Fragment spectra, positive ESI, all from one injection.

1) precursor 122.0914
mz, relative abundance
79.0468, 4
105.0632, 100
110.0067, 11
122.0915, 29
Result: Ion formula probably C3H12N3O2+. A better scan would help confirm this. Retention time: 437 s.

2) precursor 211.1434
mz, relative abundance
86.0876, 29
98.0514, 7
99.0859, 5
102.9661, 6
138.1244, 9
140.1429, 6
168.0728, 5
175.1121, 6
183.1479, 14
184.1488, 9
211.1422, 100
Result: Ion formula probably C11H19N2O2+. Retention time: 437 s.

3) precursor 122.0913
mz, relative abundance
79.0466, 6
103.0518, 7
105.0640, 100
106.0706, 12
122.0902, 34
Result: The ion is C3H12N3O2+. A better scan would help confirm this. Retention time: 439 s.

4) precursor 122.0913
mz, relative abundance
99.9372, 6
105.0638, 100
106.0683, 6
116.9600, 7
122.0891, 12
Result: Ion formula probably C3H12N3O2+. A better scan would help confirm this. Retention time: 442 s.

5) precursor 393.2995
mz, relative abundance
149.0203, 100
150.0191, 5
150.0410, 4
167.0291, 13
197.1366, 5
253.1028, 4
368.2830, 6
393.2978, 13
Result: [M+Na]+ of C22H42O4; a weak lead is Di(2-ethylhexyl) adipate, CCCCC(CC)COC(=O)CCCCC(=O)OCC(CC)CCCC or something close to it. A better scan would help confirm this. Retention time: 456 s.
Candidates for C22H42O4 [M+Na]+, with the chance of each: Di(2-ethylhexyl) adipate, CCCCC(CC)COC(=O)CCCCC(=O)OCC(CC)CCCC 0.27; something else 0.73

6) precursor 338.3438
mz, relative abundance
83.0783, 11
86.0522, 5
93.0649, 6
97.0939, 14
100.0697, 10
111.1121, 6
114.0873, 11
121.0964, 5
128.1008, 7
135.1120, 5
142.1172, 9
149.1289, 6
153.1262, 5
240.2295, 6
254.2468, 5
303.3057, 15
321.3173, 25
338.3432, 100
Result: Ion formula probably C22H44NO+. Retention time: 465 s.

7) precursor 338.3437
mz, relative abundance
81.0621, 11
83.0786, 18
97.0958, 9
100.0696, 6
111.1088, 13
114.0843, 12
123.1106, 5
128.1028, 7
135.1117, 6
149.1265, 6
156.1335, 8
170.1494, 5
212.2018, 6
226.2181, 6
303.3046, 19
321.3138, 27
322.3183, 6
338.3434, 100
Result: Tentatively the lipid FA 22:1 amide (C22H43NO, [M+H]+). Retention time: 466 s.

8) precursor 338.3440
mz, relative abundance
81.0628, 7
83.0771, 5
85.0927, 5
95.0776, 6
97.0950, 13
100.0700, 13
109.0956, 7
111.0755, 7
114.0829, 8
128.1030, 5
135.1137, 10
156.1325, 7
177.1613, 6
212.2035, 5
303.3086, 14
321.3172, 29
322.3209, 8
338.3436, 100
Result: Ion formula probably C22H44NO+. Retention time: 467 s.

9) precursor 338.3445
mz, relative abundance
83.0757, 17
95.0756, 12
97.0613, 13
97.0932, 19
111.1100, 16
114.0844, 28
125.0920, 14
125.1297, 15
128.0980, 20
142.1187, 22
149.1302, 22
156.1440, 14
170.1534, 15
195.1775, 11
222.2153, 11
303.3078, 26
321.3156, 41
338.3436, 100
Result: The ion is C22H44NO+. A better scan would help confirm this. Some main peaks are unassigned, so the spectrum may be mixed. Retention time: 467 s.

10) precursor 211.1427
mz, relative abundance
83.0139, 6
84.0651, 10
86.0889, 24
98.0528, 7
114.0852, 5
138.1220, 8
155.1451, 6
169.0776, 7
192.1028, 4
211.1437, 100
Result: Ion formula probably C11H19N2O2+. A better scan would help confirm this. Retention time: 476 s.

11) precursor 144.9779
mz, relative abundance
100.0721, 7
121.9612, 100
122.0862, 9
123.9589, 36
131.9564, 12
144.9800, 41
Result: Reads as inorganic or metal-containing ion. Retention time: 499 s.

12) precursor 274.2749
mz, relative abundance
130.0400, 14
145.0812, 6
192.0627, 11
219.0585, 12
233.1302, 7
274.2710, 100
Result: Ion formula probably C16H36NO2+. A better scan would help confirm this. Retention time: 524 s.

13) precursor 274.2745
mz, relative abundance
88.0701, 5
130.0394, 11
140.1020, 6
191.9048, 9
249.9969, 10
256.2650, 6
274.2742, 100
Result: Ion formula probably C16H36NO2+. A better scan would help confirm this. Retention time: 532 s.

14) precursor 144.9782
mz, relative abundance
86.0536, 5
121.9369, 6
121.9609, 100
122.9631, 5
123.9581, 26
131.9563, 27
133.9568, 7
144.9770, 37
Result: Reads as inorganic or metal-containing ion. A better scan would help confirm this. Retention time: 533 s.

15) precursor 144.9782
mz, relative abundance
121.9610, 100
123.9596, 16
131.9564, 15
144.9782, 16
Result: Reads as inorganic or metal-containing ion. Retention time: 534 s.

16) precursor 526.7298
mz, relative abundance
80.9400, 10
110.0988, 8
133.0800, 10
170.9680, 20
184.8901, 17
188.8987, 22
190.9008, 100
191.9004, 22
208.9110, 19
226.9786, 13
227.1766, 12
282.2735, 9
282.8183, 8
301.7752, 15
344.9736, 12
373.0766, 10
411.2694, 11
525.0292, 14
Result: Reads as inorganic or metal-containing ion. A better scan would help confirm this. Retention time: 536 s.

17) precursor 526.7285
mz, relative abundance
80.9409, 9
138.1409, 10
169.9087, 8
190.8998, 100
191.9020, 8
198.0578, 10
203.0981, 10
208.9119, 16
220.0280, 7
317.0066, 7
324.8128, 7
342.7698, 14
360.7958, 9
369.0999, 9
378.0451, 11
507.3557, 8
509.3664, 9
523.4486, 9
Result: Reads as inorganic or metal-containing ion. A better scan would help confirm this. Retention time: 537 s.

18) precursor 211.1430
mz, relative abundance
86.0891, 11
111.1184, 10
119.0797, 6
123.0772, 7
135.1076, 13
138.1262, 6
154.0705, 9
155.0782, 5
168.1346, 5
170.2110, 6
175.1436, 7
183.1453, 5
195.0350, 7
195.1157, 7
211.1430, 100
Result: The ion is C11H19N2O2+. A better scan would help confirm this. Retention time: 539 s.

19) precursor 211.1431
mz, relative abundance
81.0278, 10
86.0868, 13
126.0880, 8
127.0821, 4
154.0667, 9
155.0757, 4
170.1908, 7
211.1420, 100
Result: Ion formula probably C11H19N2O2+. A better scan would help confirm this. Retention time: 540 s.

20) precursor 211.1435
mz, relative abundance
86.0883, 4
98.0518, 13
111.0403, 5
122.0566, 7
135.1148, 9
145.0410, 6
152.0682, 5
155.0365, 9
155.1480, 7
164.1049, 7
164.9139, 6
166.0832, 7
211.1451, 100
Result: The ion is C11H19N2O2+. A better scan would help confirm this. Retention time: 547 s.

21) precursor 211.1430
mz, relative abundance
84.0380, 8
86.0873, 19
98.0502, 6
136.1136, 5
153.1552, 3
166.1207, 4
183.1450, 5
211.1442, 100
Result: Ion formula probably C11H19N2O2+. A better scan would help confirm this. Retention time: 549 s.

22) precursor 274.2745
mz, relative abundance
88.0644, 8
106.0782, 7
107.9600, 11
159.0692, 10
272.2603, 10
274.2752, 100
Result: Ion formula probably C16H36NO2+. A better scan would help confirm this. Retention time: 552 s.

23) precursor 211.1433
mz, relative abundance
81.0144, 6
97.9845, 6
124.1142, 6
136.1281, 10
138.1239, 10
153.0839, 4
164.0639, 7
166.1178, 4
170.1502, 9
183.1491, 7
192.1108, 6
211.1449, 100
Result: Ion formula probably C11H19N2O2+. Retention time: 555 s.

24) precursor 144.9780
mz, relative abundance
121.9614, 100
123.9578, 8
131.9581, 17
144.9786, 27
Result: Reads as inorganic or metal-containing ion. A better scan would help confirm this. Retention time: 565 s.

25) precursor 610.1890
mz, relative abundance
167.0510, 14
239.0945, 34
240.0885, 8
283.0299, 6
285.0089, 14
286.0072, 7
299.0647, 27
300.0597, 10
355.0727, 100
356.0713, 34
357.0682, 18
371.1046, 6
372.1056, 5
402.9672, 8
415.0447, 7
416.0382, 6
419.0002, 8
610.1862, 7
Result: Reads as siloxane background ion. Retention time: 566 s.

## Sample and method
Acquired on: maXis
Method: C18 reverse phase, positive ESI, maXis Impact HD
Run type: blank
Dataset: HMP cultures full set
